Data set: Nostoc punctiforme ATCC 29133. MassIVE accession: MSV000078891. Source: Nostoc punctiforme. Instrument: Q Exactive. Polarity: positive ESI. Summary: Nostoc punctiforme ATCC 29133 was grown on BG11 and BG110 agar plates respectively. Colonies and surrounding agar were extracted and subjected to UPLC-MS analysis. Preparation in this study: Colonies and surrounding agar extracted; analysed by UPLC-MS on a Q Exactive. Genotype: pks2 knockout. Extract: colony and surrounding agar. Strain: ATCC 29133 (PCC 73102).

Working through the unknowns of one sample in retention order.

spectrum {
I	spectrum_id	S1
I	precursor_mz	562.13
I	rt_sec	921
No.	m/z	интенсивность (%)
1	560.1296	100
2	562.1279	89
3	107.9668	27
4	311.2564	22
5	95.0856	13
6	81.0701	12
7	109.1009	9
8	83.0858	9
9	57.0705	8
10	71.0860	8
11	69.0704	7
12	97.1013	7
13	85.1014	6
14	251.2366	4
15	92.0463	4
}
Fragments with one fitting formula: 109.1009 C8H13+, 97.1013 C7H13+, 95.0856 C7H11+, 85.1014 C6H13+, 83.0858 C6H11+, 81.0701 C6H9+, 71.0860 C5H11+, 69.0704 C5H9+, 57.0705 C4H9+. No confident formula. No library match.

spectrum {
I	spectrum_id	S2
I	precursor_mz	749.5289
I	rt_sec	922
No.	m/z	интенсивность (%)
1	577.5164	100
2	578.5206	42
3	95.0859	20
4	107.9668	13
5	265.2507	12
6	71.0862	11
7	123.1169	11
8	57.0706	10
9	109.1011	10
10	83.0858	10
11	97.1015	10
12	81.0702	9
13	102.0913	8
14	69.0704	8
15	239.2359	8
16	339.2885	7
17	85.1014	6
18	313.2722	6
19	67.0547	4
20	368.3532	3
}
Fragments with one fitting formula: 123.1169 C9H15+, 109.1011 C8H13+, 97.1015 C7H13+, 95.0859 C7H11+, 85.1014 C6H13+, 83.0858 C6H11+, 81.0702 C6H9+, 71.0862 C5H11+, 69.0704 C5H9+, 57.0706 C4H9+. No confident formula. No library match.

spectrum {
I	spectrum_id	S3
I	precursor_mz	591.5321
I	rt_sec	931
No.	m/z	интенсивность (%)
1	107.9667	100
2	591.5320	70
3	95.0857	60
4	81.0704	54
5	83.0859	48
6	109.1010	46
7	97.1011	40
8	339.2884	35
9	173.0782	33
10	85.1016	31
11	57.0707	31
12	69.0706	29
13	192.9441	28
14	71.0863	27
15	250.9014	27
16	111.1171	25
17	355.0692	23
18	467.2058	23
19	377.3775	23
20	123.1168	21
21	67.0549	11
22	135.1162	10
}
Fragments with one fitting formula: 123.1168 C9H15+, 111.1171 C8H15+, 109.1010 C8H13+, 97.1011 C7H13+, 95.0857 C7H11+, 85.1016 C6H13+, 83.0859 C6H11+, 81.0704 C6H9+, 71.0863 C5H11+, 69.0706 C5H9+, 67.0549 C5H7+, 57.0707 C4H9+. No confident formula. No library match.

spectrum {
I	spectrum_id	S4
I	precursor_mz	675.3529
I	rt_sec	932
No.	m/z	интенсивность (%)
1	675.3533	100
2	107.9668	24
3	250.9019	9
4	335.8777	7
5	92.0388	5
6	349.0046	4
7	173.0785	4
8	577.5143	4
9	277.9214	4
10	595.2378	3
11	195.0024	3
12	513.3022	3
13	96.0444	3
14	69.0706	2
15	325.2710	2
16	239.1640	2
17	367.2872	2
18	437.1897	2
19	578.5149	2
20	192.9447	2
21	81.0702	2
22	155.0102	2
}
Fragments with one fitting formula: 81.0702 C6H9+, 69.0706 C5H9+. No confident formula. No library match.

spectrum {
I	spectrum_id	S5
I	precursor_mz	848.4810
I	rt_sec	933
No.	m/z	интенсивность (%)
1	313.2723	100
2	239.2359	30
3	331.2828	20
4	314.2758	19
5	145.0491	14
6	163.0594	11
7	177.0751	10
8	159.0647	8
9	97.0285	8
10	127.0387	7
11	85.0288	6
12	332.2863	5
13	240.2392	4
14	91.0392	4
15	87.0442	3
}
Fragments with one fitting formula: 97.0285 C5H5O2+, 85.0288 C4H5O2+. No confident formula. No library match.

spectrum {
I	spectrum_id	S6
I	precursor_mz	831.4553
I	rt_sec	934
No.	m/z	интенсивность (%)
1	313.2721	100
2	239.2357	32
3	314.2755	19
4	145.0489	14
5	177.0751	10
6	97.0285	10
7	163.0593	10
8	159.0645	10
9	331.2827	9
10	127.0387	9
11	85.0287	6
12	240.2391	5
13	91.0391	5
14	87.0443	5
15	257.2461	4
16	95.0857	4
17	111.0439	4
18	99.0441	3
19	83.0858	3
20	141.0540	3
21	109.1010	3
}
Fragments with one fitting formula: 91.0391 C3H7O3+, 85.0287 C4H5O2+. No confident formula. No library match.

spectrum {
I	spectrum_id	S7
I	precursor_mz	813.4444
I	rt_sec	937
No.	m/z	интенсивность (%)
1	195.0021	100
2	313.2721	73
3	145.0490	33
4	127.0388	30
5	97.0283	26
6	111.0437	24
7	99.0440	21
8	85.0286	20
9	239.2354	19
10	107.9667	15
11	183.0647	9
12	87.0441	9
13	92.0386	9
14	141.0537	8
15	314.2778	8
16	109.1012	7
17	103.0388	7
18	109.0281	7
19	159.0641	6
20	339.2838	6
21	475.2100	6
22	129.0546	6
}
Fragments with one fitting formula: 109.1012 C8H13+, 103.0388 C4H7O3+, 87.0441 C4H7O2+, 85.0286 C4H5O2+. No confident formula. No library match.

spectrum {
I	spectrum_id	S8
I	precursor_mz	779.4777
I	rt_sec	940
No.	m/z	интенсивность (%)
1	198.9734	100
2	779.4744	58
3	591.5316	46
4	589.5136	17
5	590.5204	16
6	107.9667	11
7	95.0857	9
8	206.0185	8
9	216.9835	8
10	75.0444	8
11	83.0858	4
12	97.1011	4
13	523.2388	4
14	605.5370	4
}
Fragments with one fitting formula: 95.0857 C7H11+, 75.0444 C3H7O2+. No confident formula. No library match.

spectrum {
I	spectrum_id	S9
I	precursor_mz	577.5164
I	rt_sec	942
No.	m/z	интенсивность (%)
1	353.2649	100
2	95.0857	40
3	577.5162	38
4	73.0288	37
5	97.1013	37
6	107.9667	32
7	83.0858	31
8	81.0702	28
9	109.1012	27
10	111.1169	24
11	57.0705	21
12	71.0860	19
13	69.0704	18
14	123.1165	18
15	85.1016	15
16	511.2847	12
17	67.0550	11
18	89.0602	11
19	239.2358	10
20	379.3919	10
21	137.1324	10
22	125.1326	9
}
Fragments with one fitting formula: 137.1324 C10H17+, 125.1326 C9H17+, 123.1165 C9H15+, 111.1169 C8H15+, 109.1012 C8H13+, 97.1013 C7H13+, 95.0857 C7H11+, 89.0602 C4H9O2+, 85.1016 C6H13+, 83.0858 C6H11+, 81.0702 C6H9+, 73.0288 C3H5O2+, 71.0860 C5H11+, 69.0704 C5H9+, 67.0550 C5H7+, 57.0705 C4H9+. No confident formula. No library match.

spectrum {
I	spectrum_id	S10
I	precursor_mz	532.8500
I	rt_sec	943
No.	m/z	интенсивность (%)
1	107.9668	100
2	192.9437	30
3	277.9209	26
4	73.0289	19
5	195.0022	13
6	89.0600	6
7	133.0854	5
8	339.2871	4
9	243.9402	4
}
Likely inorganic or metal-containing ion. Estimated probability 0.80.

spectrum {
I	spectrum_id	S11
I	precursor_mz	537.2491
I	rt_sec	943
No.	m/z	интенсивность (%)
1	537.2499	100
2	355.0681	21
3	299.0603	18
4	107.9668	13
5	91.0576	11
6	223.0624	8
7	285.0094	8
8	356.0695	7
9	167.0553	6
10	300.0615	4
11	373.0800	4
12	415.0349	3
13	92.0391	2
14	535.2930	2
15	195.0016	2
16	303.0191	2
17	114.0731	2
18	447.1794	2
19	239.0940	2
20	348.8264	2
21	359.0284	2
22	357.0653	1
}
No confident formula. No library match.

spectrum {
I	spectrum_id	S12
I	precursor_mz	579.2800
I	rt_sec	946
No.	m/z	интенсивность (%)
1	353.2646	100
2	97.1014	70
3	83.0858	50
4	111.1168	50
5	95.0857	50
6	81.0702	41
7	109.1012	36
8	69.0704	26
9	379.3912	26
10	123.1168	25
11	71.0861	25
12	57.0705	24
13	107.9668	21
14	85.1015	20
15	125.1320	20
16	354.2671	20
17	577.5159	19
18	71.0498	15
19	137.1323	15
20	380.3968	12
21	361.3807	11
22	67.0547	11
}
Fragments with one fitting formula: 137.1323 C10H17+, 123.1168 C9H15+, 111.1168 C8H15+, 109.1012 C8H13+, 97.1014 C7H13+, 95.0857 C7H11+, 85.1015 C6H13+, 83.0858 C6H11+, 81.0702 C6H9+, 71.0861 C5H11+, 71.0498 C4H7O+, 69.0704 C5H9+, 67.0547 C5H7+, 57.0705 C4H9+. No confident formula. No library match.

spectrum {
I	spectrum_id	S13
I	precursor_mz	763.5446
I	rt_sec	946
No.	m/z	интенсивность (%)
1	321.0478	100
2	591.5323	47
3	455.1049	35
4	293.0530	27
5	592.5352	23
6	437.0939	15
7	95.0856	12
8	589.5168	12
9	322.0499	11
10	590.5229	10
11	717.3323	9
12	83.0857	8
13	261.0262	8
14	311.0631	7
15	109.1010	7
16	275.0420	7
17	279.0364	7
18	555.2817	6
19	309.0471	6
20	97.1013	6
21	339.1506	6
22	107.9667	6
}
Fragments with one fitting formula: 109.1010 C8H13+, 97.1013 C7H13+, 95.0856 C7H11+, 83.0857 C6H11+. No confident formula. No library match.

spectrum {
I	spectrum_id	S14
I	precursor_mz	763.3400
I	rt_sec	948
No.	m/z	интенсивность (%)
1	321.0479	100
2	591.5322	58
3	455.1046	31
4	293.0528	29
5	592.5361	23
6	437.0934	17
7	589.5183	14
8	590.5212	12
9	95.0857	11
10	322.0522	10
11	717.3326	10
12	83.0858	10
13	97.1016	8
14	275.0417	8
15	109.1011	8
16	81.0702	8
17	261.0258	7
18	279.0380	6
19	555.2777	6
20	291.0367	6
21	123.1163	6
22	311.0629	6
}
Fragments with one fitting formula: 109.1011 C8H13+, 97.1016 C7H13+, 95.0857 C7H11+, 83.0858 C6H11+, 81.0702 C6H9+. No confident formula. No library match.

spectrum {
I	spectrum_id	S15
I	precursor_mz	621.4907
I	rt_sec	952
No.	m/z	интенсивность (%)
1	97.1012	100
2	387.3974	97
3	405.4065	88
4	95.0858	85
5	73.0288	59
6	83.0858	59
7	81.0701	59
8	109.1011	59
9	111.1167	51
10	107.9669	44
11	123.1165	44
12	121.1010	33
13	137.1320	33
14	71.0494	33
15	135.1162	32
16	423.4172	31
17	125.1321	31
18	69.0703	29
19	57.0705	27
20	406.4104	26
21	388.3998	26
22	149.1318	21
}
Fragments with one fitting formula: 125.1321 C9H17+, 123.1165 C9H15+, 121.1010 C9H13+, 111.1167 C8H15+, 109.1011 C8H13+, 97.1012 C7H13+, 95.0858 C7H11+, 83.0858 C6H11+, 81.0701 C6H9+, 73.0288 C3H5O2+, 71.0494 C4H7O+, 69.0703 C5H9+, 57.0705 C4H9+. No confident formula. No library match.

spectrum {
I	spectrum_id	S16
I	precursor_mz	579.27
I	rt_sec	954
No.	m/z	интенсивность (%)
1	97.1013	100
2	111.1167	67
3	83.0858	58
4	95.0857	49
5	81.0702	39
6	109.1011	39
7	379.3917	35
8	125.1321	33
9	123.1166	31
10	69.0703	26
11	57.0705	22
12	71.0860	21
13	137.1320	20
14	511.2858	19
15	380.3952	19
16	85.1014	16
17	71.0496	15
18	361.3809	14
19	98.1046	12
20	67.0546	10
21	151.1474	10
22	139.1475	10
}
Fragments with one fitting formula: 125.1321 C9H17+, 123.1166 C9H15+, 111.1167 C8H15+, 109.1011 C8H13+, 97.1013 C7H13+, 95.0857 C7H11+, 85.1014 C6H13+, 83.0858 C6H11+, 81.0702 C6H9+, 71.0860 C5H11+, 71.0496 C4H7O+, 69.0703 C5H9+, 67.0546 C5H7+, 57.0705 C4H9+. No confident formula. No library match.

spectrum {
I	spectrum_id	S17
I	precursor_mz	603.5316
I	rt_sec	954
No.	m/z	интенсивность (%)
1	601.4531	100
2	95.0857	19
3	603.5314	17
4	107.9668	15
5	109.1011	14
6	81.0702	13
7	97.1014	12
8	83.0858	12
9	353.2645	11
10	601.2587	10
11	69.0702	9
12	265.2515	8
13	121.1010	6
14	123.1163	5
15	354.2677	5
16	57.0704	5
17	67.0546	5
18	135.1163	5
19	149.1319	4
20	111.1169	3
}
Fragments with one fitting formula: 121.1010 C9H13+, 109.1011 C8H13+, 97.1014 C7H13+, 95.0857 C7H11+, 83.0858 C6H11+, 81.0702 C6H9+, 69.0702 C5H9+. No confident formula. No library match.

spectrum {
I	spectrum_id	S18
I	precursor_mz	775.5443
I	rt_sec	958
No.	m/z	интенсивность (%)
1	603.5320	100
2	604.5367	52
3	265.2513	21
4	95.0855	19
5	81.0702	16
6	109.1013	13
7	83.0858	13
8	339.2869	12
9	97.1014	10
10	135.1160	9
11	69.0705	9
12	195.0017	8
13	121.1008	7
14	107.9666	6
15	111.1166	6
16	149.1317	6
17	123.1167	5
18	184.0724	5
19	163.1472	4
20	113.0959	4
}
Fragments with one fitting formula: 123.1167 C9H15+, 121.1008 C9H13+, 111.1166 C8H15+, 109.1013 C8H13+, 97.1014 C7H13+, 95.0855 C7H11+, 83.0858 C6H11+, 81.0702 C6H9+, 69.0705 C5H9+. No confident formula. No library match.

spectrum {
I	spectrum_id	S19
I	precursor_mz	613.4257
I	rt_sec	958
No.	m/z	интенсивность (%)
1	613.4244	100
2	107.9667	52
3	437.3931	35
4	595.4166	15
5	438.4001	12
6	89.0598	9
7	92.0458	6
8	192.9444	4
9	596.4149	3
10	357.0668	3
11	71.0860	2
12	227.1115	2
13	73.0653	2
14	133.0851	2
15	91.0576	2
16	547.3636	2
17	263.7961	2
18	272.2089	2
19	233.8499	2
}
Fragments with one fitting formula: 89.0598 C4H9O2+. No confident formula. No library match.

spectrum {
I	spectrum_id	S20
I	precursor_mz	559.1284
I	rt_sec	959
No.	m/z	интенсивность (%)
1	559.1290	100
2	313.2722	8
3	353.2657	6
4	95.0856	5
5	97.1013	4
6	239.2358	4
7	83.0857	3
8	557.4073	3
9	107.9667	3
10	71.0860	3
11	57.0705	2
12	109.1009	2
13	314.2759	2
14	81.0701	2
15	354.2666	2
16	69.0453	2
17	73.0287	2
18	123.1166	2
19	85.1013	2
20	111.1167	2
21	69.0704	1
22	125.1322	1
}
Fragments with one fitting formula: 125.1322 C9H17+, 123.1166 C9H15+, 111.1167 C8H15+, 109.1009 C8H13+, 97.1013 C7H13+, 95.0856 C7H11+, 85.1013 C6H13+, 83.0857 C6H11+, 81.0701 C6H9+, 73.0287 C3H5O2+, 71.0860 C5H11+, 69.0704 C5H9+, 69.0453 C3H5N2+, 57.0705 C4H9+. No confident formula. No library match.

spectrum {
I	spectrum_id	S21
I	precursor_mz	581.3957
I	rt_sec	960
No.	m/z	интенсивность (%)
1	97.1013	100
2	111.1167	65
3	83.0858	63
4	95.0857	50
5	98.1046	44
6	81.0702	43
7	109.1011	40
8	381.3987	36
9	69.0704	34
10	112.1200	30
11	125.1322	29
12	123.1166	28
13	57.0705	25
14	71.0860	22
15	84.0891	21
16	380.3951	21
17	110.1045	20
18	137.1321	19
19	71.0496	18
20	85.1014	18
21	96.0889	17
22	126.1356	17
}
Fragments with one fitting formula: 125.1322 C9H17+, 123.1166 C9H15+, 111.1167 C8H15+, 109.1011 C8H13+, 97.1013 C7H13+, 95.0857 C7H11+, 85.1014 C6H13+, 83.0858 C6H11+, 81.0702 C6H9+, 71.0860 C5H11+, 71.0496 C4H7O+, 69.0704 C5H9+, 57.0705 C4H9+. No confident formula. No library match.

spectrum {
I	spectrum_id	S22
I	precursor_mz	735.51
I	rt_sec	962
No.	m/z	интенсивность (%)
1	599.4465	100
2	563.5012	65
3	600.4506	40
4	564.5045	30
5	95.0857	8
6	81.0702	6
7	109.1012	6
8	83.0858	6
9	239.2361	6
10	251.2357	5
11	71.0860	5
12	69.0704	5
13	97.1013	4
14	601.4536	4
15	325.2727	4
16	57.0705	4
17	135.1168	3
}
Fragments with one fitting formula: 109.1012 C8H13+, 95.0857 C7H11+, 83.0858 C6H11+, 81.0702 C6H9+. No confident formula. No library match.
